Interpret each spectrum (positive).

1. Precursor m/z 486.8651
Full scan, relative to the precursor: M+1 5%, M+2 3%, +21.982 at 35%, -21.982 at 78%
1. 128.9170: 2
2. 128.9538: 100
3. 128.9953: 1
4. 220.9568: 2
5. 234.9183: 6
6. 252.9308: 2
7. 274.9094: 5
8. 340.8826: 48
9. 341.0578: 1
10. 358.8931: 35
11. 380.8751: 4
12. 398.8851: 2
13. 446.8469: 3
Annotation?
Likely inorganic or metal-containing ion. Elutes at 952 s. Collision energy 35.

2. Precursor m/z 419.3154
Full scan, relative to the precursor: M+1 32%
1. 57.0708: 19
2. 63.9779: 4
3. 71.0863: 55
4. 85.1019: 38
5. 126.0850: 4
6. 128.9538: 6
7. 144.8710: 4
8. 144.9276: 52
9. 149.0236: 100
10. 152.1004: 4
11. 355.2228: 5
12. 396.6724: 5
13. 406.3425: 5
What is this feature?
Likely formula C26H42O4 ([M+H]+, ion C26H43O4+). Class: Benzene and substituted derivatives. Elutes at 959 s. Collision energy 35.
Chance of each structure for C26H42O4 [M+H]+: Diisononyl phthalate, CC(C)CCCCCCOC(=O)c1ccccc1C(=O)OCCCCCCC(C)C: 30%; Bis(3,5,5-trimethylhexyl) phthalate, CC(CCOC(=O)c1ccccc1C(=O)OCCC(C)CC(C)(C)C)CC(C)(C)C: 5%; bis(2,4-dimethylheptyl) benzene-1,2-dicarboxylate, CCCC(C)CC(C)COC(=O)c1ccccc1C(=O)OCC(C)CC(C)CCC: 3%; not listed: 62%

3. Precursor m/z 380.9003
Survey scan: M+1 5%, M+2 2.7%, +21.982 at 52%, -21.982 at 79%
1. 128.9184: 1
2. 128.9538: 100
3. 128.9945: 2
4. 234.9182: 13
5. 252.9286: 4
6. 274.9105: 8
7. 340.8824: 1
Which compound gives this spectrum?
Likely inorganic or metal-containing ion. Elutes at 959 s. Collision energy 35.

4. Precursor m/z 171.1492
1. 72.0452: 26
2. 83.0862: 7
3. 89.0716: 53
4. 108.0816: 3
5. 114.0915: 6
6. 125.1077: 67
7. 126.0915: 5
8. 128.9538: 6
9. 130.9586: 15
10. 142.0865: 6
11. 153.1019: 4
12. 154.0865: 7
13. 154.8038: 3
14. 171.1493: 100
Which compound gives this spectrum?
Likely formula C9H18N2O ([M+H]+, ion C9H19N2O+). The spectrum may be mixed. Elutes at 949 s. Collision energy 35.

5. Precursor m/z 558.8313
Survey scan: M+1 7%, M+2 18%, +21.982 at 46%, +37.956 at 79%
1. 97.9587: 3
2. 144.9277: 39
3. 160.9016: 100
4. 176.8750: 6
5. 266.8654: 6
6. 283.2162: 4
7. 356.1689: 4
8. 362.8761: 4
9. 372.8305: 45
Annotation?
Likely inorganic or metal-containing ion. Elutes at 976 s. Collision energy 35.

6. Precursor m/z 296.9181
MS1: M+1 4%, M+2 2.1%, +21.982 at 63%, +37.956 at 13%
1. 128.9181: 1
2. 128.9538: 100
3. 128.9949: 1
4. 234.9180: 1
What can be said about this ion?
Likely inorganic or metal-containing ion. Elutes at 963 s. Collision energy 35.

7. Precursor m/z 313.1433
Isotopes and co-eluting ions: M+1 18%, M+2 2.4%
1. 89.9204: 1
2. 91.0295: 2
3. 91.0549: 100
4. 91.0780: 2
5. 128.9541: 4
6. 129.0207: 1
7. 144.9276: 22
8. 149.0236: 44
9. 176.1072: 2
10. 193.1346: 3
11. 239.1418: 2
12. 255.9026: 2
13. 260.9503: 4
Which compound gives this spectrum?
Tentatively Benzyl butyl phthalate, CCCCOC(=O)c1ccccc1C(=O)OCc1ccccc1 or a related isomer (C19H20O4, [M+H]+). This spectrum alone may not be enough to confirm it. Elutes at 952 s. Collision energy 35.
Chance of each structure for C19H20O4 [M+H]+: Benzyl butyl phthalate, CCCCOC(=O)c1ccccc1C(=O)OCc1ccccc1: 60%; not listed: 40%

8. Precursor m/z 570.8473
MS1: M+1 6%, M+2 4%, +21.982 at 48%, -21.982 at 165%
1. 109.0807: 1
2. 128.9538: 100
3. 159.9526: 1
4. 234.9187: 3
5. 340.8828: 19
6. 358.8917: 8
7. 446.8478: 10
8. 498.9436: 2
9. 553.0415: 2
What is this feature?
Likely inorganic or metal-containing ion. Elutes at 956 s. Collision energy 35.

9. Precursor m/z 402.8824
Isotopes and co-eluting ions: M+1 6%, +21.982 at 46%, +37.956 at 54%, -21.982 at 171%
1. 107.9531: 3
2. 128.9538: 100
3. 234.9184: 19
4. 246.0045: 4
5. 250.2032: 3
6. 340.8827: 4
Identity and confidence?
Likely inorganic or metal-containing ion. Elutes at 969 s. Collision energy 35.

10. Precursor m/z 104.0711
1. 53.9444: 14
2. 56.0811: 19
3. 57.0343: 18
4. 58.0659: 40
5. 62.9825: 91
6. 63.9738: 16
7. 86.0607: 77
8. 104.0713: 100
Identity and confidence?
Ion formula C4H10NO2+; adduct and structure open. A better scan would help confirm this. Elutes at 963 s. Collision energy 35.

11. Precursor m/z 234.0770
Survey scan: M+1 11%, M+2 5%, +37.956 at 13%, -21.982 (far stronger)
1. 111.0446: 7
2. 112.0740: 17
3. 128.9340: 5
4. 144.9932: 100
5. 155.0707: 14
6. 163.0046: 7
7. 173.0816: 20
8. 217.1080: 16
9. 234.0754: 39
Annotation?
Tentatively C[N+](C)(CCO)CCCS(=O)(=O)[O-] (C7H17NO4S, [M+Na]+). Elutes at 980 s. Collision energy 35.
Chance of each structure for C7H17NO4S [M+Na]+: C[N+](C)(CCO)CCCS(=O)(=O)[O-]: 59%; not listed: 41%

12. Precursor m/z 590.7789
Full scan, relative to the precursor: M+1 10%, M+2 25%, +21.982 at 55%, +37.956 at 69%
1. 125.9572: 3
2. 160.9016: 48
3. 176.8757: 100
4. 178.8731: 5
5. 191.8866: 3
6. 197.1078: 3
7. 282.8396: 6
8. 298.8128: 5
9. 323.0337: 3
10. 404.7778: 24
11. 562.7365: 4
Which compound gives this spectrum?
Likely inorganic or metal-containing ion. Elutes at 983 s. Collision energy 35.

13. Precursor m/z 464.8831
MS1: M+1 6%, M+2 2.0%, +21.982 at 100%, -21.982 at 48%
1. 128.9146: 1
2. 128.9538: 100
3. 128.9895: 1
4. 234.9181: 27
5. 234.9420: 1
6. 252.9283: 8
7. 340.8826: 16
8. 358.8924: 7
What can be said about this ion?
Likely inorganic or metal-containing ion. Elutes at 956 s. Collision energy 35.

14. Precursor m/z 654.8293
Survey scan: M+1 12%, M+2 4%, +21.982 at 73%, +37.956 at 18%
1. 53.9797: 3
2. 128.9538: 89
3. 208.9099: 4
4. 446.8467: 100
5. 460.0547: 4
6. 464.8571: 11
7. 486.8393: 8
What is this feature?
Likely inorganic or metal-containing ion. Elutes at 959 s. Collision energy 35.

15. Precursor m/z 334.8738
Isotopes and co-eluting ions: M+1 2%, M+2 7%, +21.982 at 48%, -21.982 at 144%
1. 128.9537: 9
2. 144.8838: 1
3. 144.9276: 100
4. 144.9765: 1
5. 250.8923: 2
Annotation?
Likely inorganic or metal-containing ion. Elutes at 966 s. Collision energy 35.

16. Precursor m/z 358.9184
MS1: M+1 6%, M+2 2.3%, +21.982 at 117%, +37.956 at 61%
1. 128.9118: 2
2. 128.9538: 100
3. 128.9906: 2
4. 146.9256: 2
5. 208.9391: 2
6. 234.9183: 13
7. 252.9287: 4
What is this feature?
Likely inorganic or metal-containing ion. Elutes at 966 s. Collision energy 35.

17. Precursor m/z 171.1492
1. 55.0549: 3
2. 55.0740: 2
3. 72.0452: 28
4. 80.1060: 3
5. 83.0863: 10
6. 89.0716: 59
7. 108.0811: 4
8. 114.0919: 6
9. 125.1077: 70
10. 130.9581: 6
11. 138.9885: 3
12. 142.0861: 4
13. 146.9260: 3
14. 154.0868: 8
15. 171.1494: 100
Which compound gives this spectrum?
Likely formula C9H18N2O ([M+H]+, ion C9H19N2O+). The spectrum may be mixed. Elutes at 973 s. Collision energy 35.

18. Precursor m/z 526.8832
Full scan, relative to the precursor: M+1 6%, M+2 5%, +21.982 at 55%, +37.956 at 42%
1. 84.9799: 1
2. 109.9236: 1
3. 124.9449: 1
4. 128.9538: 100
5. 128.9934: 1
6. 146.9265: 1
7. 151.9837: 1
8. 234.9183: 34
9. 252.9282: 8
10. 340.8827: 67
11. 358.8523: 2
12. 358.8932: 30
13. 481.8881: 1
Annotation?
Likely inorganic or metal-containing ion. Elutes at 966 s. Collision energy 35.

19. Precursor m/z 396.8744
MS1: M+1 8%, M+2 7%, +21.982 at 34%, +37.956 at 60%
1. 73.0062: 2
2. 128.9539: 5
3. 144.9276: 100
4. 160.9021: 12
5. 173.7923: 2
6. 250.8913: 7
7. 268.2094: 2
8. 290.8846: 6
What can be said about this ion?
Likely inorganic or metal-containing ion. Elutes at 976 s. Collision energy 35.

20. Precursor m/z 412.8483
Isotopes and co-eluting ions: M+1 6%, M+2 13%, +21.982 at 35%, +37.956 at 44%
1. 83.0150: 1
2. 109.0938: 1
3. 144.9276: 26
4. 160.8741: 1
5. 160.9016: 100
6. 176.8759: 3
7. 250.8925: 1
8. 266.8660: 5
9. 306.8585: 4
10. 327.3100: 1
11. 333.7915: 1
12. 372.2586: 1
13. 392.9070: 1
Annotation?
Likely inorganic or metal-containing ion. Elutes at 976 s. Collision energy 35.

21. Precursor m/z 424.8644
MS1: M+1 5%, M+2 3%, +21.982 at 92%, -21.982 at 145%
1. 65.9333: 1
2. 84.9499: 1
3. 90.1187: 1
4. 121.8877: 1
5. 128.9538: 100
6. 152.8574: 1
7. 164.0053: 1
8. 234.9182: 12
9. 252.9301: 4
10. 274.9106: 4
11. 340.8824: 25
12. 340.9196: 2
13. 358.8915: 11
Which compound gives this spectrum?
Likely inorganic or metal-containing ion. Elutes at 953 s. Collision energy 35.

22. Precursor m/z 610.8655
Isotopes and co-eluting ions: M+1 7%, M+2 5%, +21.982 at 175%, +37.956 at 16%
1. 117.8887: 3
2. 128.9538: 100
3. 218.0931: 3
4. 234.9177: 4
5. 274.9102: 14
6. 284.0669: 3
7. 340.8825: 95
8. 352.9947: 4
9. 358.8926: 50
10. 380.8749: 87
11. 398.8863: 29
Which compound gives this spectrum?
Likely inorganic or metal-containing ion. Elutes at 956 s. Collision energy 35.

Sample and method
Organism: Mus musculus
MS platform: Thermo Q Exactive Orbitrap
Study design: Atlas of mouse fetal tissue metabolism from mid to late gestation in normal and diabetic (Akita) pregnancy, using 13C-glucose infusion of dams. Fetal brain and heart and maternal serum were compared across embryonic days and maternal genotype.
Time: embryonic day 12
Material: fetal heart
Genotype: Akita diabetic dam
Treatment: 13C-glucose infusion of dam for 3 hours
Health: diabetic pregnancy (hyperglycemic)
Title: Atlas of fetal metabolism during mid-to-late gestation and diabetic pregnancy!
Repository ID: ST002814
